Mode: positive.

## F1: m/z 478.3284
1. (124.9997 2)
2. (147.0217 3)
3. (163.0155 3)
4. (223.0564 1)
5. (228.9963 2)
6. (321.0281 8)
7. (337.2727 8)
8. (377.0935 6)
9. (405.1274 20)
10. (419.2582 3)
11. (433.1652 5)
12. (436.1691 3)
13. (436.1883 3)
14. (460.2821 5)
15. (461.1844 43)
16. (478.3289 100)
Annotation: Composition C24H49NO6P+; not identified further. This ion alone may not settle the call. Retention time: 93 s.

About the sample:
Organism: Homo sapiens
Sample: method: reversed-phase LC-MS, positive mode, QTOF; treatment: rest; material: plasma; clinical group: healthy control
Data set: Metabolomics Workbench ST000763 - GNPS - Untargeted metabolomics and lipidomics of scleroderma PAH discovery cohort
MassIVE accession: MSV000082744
